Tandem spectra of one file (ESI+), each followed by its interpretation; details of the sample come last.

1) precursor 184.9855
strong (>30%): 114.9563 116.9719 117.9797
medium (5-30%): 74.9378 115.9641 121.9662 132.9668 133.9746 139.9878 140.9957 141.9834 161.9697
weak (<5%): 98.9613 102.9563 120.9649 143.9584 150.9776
Likely inorganic or metal-containing ion. Estimated probability 0.80. Retention 6.7 min.

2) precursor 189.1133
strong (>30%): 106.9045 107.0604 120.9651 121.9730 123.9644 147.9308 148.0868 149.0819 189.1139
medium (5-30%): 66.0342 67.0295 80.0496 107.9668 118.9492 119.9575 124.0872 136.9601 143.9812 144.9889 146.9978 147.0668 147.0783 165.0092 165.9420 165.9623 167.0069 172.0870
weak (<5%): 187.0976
Ion formula C10H13N4+; adduct and structure open. This scan alone may not settle the call. Retention 6.8 min.

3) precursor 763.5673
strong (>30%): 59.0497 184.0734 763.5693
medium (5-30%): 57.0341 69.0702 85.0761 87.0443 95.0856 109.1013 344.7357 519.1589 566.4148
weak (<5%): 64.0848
Small ions: 109.1013 C8H13+, 95.0856 C7H11+, 87.0443 C4H7O2+, 85.0761 C4H9N2+, 69.0702 C5H9+, 59.0497 C3H7O+, 57.0341 C3H5O+. Retention 6.6 min.

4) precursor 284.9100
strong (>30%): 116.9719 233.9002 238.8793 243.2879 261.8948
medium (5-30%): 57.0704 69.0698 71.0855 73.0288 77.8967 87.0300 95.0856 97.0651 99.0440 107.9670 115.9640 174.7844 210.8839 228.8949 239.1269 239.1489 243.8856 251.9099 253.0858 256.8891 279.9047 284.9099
Likely inorganic or metal-containing ion. Estimated probability 0.80. Retention 6.8 min.

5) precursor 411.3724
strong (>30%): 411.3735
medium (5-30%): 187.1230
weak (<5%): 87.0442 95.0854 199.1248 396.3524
Formula candidates: C28H47N2+, score 0.78. If right, neutral C28H46N2, [M+H]+. Retention 6.8 min.

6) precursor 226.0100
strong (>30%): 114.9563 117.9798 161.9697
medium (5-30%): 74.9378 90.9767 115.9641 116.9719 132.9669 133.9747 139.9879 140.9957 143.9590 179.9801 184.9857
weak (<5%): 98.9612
Likely inorganic or metal-containing ion. Estimated probability 0.80. Retention 6.9 min.

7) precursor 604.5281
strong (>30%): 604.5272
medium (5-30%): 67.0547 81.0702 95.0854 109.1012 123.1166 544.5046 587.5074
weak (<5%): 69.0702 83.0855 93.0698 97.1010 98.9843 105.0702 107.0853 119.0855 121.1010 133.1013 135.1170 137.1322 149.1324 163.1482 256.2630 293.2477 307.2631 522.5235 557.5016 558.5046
Ion formula C38H70NO4+; adduct and structure open. Estimated probability 0.97. Retention 6.6 min.
Fragment ions: 604.5272 C38H70NO4+ precursor | 522.5235 C34H68NO2+ (C4H2O2 lost) | 307.2631 C20H35O2+ | 293.2477 C19H33O2+ | 256.2630 C16H34NO+ | 163.1482 C12H19+ | 149.1324 C11H17+ | 137.1322 C10H17+ | 135.1170 C10H15+ | 133.1013 C10H13+ | 123.1166 C9H15+ | 121.1010 C9H13+ | 119.0855 C9H11+ | 109.1012 C8H13+ | 107.0853 C8H11+ | 105.0702 C8H9+ | 97.1010 C7H13+ | 95.0854 C7H11+ | 93.0698 C7H9+ | 83.0855 C6H11+ | 81.0702 C6H9+ | 69.0702 C5H9+ | 67.0547 C5H7+

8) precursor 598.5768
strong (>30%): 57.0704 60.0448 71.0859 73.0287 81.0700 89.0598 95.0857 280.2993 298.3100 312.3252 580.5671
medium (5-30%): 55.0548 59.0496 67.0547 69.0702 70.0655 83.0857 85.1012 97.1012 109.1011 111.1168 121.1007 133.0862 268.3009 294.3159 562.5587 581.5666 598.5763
Likely formula C37H75NO4 ([M+H]+, ion C37H76NO4+). Likely class: Sphingolipids. Estimated probability 0.99. Retention 6.6 min.
Fragment ions: 598.5763 C37H76NO4+ precursor | 580.5671 C37H74NO3+ (H2O lost) | 562.5587 C37H72NO2+ (2 H2O lost) | 312.3252 C20H42NO+ | 298.3100 C19H40NO+ | 294.3159 C20H40N+ | 280.2993 C19H38N+ | 268.3009 C18H38N+ | 121.1007 C9H13+ | 111.1168 C8H15+ | 109.1011 C8H13+ | 97.1012 C7H13+ | 95.0857 C7H11+ | 85.1012 C6H13+ | 83.0857 C6H11+ | 81.0700 C6H9+ | 73.0287 C3H5O2+ | 71.0859 C5H11+ | 70.0655 C4H8N+ | 69.0702 C5H9+ | 67.0547 C5H7+ | 60.0448 C2H6NO+ | 59.0496 C3H7O+ | 57.0704 C4H9+ | 55.0548 C4H7+

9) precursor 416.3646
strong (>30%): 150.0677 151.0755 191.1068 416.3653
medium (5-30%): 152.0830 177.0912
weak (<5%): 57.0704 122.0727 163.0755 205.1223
Formula candidates: C24H51NO2P+, score 0.13. Retention 6.8 min.

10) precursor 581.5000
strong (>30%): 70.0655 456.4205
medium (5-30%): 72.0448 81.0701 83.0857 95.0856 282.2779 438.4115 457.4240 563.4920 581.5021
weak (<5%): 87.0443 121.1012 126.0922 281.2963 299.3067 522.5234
Small ions: 95.0856 C7H11+, 83.0857 C6H11+, 81.0701 C6H9+, 72.0448 C3H6NO+, 70.0655 C4H8N+. Often a marker: 70.0655 (proline immonium); isomers are possible. Formula candidates: C33H65N4O4+, score 0.30. Retention 6.8 min.

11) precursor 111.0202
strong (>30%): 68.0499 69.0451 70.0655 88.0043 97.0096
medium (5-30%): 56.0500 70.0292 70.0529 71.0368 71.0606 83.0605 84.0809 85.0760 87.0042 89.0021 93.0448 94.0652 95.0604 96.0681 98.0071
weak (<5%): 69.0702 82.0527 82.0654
No confident match or formula. Retention 6.6 min.

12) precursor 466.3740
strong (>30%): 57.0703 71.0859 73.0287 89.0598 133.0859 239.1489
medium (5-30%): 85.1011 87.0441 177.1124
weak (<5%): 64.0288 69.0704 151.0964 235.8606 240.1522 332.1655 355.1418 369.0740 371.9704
Likely formula C24H48O7 ([M+NH4]+, ion C24H52NO7+). Estimated probability 0.89. Retention 6.7 min.
Fragment ions: 239.1489 C10H23O6+ | 87.0441 C4H7O2+ | 85.1011 C6H13+ | 73.0287 C3H5O2+ | 71.0859 C5H11+ | 57.0703 C4H9+
Candidates for C24H48O7 [M+NH4]+, with the chance of each: CCCCCCCCCCCCCC(=O)OCCOCCOCCOCCOCCO 0.07 | CCCCCCCCCCCCCOCCOCCOCCOCCOCCOC=O (in silico) 0.07 | CCCCCCCCCCCCOCCOCCOCCOCCOCCOC(C)=O 0.04 | none of these 0.82

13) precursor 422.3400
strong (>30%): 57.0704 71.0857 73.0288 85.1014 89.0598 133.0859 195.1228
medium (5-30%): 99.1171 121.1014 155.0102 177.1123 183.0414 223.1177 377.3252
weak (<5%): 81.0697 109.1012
Small ions: 121.1014 C9H13+, 99.1171 C7H15+, 89.0598 C4H9O2+, 85.1014 C6H13+, 73.0288 C3H5O2+, 71.0857 C5H11+, 57.0704 C4H9+. Often a marker: 89.0598 (polyethylene glycol unit); isomers are possible. Retention 6.6 min.

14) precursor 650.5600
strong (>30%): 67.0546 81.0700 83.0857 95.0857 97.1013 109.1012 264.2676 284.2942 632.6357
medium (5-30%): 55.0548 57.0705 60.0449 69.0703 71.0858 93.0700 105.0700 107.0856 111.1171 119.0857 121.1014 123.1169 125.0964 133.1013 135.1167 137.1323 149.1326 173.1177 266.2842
Small ions: 173.1177 C9H17O3+, 149.1326 C11H17+, 137.1323 C10H17+, 135.1167 C10H15+, 133.1013 C10H13+, 125.0964 C8H13O+, 123.1169 C9H15+, 121.1014 C9H13+, 119.0857 C9H11+, 111.1171 C8H15+, 109.1012 C8H13+, 107.0856 C8H11+, 105.0700 C8H9+, 97.1013 C7H13+, 95.0857 C7H11+, 93.0700 C7H9+, 83.0857 C6H11+, 81.0700 C6H9+, 71.0858 C5H11+, 69.0703 C5H9+, 67.0546 C5H7+, 60.0449 C2H6NO+, 57.0705 C4H9+, 55.0548 C4H7+. Formula candidates: C42H72N3O2+, score 0.08. Retention 6.7 min.

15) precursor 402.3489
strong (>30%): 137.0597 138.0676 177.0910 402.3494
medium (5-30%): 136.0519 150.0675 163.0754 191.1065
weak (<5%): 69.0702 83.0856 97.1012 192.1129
Small ions: 97.1012 C7H13+, 83.0856 C6H11+, 69.0702 C5H9+. Retention 6.6 min.

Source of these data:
Sample origin: Homo sapiens
Instrument: Q Exactive
Run details: extract: ethanol-water (9:1); method: C18 positive ESI, Q Exactive; material: feces; clinical group: healthy
Project: Amerindians UrbanizationGradient
Repository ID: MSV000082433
